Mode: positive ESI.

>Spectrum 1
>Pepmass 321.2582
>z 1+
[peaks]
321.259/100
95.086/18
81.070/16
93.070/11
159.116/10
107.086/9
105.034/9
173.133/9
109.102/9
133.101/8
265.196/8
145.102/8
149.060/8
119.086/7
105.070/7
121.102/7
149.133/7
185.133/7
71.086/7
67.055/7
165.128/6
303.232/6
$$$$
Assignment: Tentative composition C24H33+. Estimated probability 0.56. It comes off at 5.8 min.
Peak formulas, by exact mass: 67.055 C5H7+; 71.086 C5H11+; 81.070 C6H9+; 93.070 C7H9+; 95.086 C7H11+; 105.070 C8H9+; 107.086 C8H11+; 109.102 C8H13+; 119.086 C9H11+; 133.101 C10H13+ loss of C14H20; 145.102 C11H13+ loss of C13H20; 149.133 C11H17+ loss of C13H16; 159.116 C12H15+ loss of C12H18; 173.133 C13H17+ loss of C11H16; 185.133 C14H17+ loss of C10H16; 265.196 C20H25+ loss of C4H8; 321.259 C24H33+ precursor

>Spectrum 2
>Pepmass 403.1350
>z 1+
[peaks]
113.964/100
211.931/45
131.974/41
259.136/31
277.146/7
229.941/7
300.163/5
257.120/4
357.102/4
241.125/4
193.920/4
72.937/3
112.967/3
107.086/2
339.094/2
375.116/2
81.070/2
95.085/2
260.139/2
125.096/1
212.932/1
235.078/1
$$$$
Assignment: Probably not a sample metabolite as such: iron adduct ion, FeC16H31N2O4S+. Estimated probability 0.83. It comes off at 5.7 min.

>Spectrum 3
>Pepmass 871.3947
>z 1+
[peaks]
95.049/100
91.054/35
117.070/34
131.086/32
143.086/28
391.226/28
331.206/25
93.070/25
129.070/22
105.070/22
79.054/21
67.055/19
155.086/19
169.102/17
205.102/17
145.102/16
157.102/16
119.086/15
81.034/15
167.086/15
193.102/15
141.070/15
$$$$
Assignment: Low-mass fragments fit 169.102 C13H13+, 157.102 C12H13+, 155.086 C12H11+, 145.102 C11H13+, 143.086 C11H11+, 141.070 C11H9+, 131.086 C10H11+, 129.070 C10H9+, 119.086 C9H11+, 117.070 C9H9+, 105.070 C8H9+, 95.049 C6H7O+, 93.070 C7H9+, 91.054 C7H7+, 81.034 C5H5O+, 79.054 C6H7+, 67.055 C5H7+. It comes off at 5.8 min.

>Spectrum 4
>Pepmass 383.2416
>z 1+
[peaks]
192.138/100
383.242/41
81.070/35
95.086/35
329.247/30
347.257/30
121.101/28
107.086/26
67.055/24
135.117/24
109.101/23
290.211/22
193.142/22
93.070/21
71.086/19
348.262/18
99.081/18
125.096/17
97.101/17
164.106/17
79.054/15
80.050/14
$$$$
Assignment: Tentative composition C21H35O6+. This ion alone may not settle the call. Estimated probability 0.55. It comes off at 5.7 min.
Peak formulas, by exact mass: 67.055 C5H7+; 71.086 C5H11+; 79.054 C6H7+; 81.070 C6H9+; 93.070 C7H9+; 95.086 C7H11+; 97.101 C7H13+; 99.081 C6H11O+; 107.086 C8H11+; 109.101 C8H13+; 125.096 C8H13O+; 135.117 C10H15+; 383.242 C21H35O6+ precursor

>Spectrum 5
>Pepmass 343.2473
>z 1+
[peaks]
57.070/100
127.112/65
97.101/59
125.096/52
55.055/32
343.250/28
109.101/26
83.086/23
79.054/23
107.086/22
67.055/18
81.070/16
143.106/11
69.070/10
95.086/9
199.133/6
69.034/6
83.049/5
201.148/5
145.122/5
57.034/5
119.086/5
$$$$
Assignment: Tentative composition C19H35O5+. It comes off at 5.7 min.
Peak formulas, by exact mass: 55.055 C4H7+; 57.034 C3H5O+; 57.070 C4H9+; 67.055 C5H7+; 69.034 C4H5O+; 69.070 C5H9+; 79.054 C6H7+; 81.070 C6H9+; 83.049 C5H7O+; 83.086 C6H11+; 95.086 C7H11+; 97.101 C7H13+; 107.086 C8H11+; 109.101 C8H13+; 119.086 C9H11+; 125.096 C8H13O+; 127.112 C8H15O+; 143.106 C8H15O2+; 145.122 C8H17O2+ loss of C11H18O3; 199.133 C11H19O3+ loss of C8H16O2; 201.148 C11H21O3+ loss of C8H14O2; 343.250 C19H35O5+ precursor

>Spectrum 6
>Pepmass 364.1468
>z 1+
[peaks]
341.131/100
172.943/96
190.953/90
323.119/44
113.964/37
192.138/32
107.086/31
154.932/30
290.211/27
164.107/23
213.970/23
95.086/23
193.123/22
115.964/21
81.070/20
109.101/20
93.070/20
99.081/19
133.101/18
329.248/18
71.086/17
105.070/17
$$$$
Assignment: Low-mass fragments fit 164.107 C10H14NO+, 133.101 C10H13+, 109.101 C8H13+, 107.086 C8H11+, 105.070 C8H9+, 99.081 C6H11O+, 95.086 C7H11+, 93.070 C7H9+, 81.070 C6H9+, 71.086 C5H11+. It comes off at 5.7 min.

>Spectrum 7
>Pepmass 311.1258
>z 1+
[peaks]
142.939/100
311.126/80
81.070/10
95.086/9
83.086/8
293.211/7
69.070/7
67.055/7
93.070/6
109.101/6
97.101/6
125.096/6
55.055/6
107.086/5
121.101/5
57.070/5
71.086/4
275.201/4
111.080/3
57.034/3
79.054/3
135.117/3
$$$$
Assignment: Low-mass fragments fit 125.096 C8H13O+, 109.101 C8H13+, 107.086 C8H11+, 97.101 C7H13+, 95.086 C7H11+, 93.070 C7H9+, 83.086 C6H11+, 81.070 C6H9+, 69.070 C5H9+, 67.055 C5H7+, 55.055 C4H7+. It comes off at 5.7 min.

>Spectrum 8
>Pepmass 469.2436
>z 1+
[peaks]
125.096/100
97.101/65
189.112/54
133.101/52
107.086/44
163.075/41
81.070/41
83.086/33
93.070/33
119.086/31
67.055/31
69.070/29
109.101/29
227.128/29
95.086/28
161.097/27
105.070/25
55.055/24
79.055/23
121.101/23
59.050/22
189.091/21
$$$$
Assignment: Tentative composition C24H37O9+. Estimated probability 0.57. It comes off at 5.8 min.
Peak formulas, by exact mass: 55.055 C4H7+; 59.050 C3H7O+; 67.055 C5H7+; 69.070 C5H9+; 79.055 C6H7+; 81.070 C6H9+; 83.086 C6H11+; 93.070 C7H9+; 95.086 C7H11+; 97.101 C7H13+; 105.070 C8H9+; 107.086 C8H11+; 109.101 C8H13+; 119.086 C9H11+; 125.096 C8H13O+; 133.101 C10H13+; 161.097 C11H13O+; 163.075 C10H11O2+; 189.091 C12H13O2+; 189.112 C9H17O4+; 227.128 C12H19O4+

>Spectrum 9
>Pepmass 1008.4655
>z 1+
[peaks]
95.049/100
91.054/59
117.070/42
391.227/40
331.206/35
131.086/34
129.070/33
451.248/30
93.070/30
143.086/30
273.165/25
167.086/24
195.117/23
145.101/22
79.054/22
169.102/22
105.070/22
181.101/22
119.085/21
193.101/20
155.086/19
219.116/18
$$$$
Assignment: Low-mass fragments fit 169.102 C13H13+, 155.086 C12H11+, 145.101 C11H13+, 143.086 C11H11+, 131.086 C10H11+, 129.070 C10H9+, 119.085 C9H11+, 117.070 C9H9+, 105.070 C8H9+, 95.049 C6H7O+, 93.070 C7H9+, 91.054 C7H7+, 79.054 C6H7+. It comes off at 5.7 min.

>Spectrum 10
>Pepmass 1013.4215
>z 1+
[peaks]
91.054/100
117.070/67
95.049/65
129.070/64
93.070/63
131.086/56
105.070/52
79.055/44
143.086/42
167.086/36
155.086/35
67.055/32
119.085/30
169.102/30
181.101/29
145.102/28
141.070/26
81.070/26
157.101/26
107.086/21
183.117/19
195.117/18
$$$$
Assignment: Low-mass fragments fit 169.102 C13H13+, 157.101 C12H13+, 155.086 C12H11+, 145.102 C11H13+, 143.086 C11H11+, 141.070 C11H9+, 131.086 C10H11+, 129.070 C10H9+, 119.085 C9H11+, 117.070 C9H9+, 107.086 C8H11+, 105.070 C8H9+, 95.049 C6H7O+, 93.070 C7H9+, 91.054 C7H7+, 81.070 C6H9+, 79.055 C6H7+, 67.055 C5H7+. It comes off at 5.7 min.

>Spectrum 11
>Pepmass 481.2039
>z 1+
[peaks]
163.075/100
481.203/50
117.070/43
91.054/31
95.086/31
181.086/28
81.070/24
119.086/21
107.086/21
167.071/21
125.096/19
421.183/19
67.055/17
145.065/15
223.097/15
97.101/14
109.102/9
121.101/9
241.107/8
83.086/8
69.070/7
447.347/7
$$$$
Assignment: Mass differences fit C2H4O2 to 421.183. Low-mass fragments fit 125.096 C8H13O+, 119.086 C9H11+, 117.070 C9H9+, 109.102 C8H13+, 107.086 C8H11+, 97.101 C7H13+, 95.086 C7H11+, 91.054 C7H7+, 83.086 C6H11+, 81.070 C6H9+, 69.070 C5H9+, 67.055 C5H7+. Candidate ion formulas, none certain: C19H33N2O12+ 0.37; C28H33O5S+ 0.21. It comes off at 5.8 min.

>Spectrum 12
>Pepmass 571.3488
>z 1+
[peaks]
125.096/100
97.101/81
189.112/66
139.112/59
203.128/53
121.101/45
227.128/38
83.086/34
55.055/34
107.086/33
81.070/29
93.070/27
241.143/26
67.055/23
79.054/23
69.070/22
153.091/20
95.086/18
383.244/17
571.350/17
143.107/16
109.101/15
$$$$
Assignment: Candidate ion formulas, none certain: C30H51O10+ 0.74; C29H52N2O7P+ 0.10. Assuming C30H51O10+: fragment formulas: 383.244 C21H35O6+, 241.143 C13H21O4+, 227.128 C12H19O4+, 203.128 C10H19O4+, 189.112 C9H17O4+, 153.091 C9H13O2+, 143.107 C8H15O2+, 139.112 C9H15O+, 125.096 C8H13O+, 109.101 C8H13+, 107.086 C8H11+, 97.101 C7H13+, 95.086 C7H11+, 93.070 C7H9+, 83.086 C6H11+, 81.070 C6H9+, 79.054 C6H7+, 69.070 C5H9+, 67.055 C5H7+, 55.055 C4H7+. It comes off at 5.7 min.

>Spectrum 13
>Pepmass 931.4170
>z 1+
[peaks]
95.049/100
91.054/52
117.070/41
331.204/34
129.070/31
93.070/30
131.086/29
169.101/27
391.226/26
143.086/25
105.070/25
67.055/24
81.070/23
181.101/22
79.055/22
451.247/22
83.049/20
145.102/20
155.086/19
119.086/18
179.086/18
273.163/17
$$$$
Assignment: Low-mass fragments fit 169.101 C13H13+, 155.086 C12H11+, 145.102 C11H13+, 143.086 C11H11+, 131.086 C10H11+, 129.070 C10H9+, 119.086 C9H11+, 117.070 C9H9+, 105.070 C8H9+, 95.049 C6H7O+, 93.070 C7H9+, 91.054 C7H7+, 83.049 C5H7O+, 81.070 C6H9+, 79.055 C6H7+, 67.055 C5H7+. It comes off at 5.7 min.

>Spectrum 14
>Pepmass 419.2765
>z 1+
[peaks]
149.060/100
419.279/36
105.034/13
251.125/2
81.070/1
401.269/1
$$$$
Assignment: Candidate ion formulas, none certain: C23H40NaO5+ 0.18; C20H39N2O7+ 0.14. It comes off at 5.8 min.

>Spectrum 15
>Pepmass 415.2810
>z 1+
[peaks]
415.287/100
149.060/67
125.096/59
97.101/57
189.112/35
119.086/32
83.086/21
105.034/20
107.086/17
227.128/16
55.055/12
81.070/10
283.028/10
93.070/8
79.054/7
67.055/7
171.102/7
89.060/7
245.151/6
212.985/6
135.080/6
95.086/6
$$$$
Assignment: Low-mass fragments fit 171.102 C9H15O3+, 135.080 C9H11O+, 125.096 C8H13O+, 119.086 C9H11+, 107.086 C8H11+, 97.101 C7H13+, 95.086 C7H11+, 93.070 C7H9+, 89.060 C4H9O2+, 83.086 C6H11+, 81.070 C6H9+, 79.054 C6H7+, 67.055 C5H7+, 55.055 C4H7+. Candidate ion formulas, none certain: C24H40NaO4+ 0.31; C21H39N2O6+ 0.22. It comes off at 5.8 min.

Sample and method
Organism or sample type: Homo sapiens
Mass spectrometer: Q Exactive
This injection: swab type: S3; material: feces; extract: 90% ethanol; method: C18 RP-UHPLC Q Exactive positive
Dataset: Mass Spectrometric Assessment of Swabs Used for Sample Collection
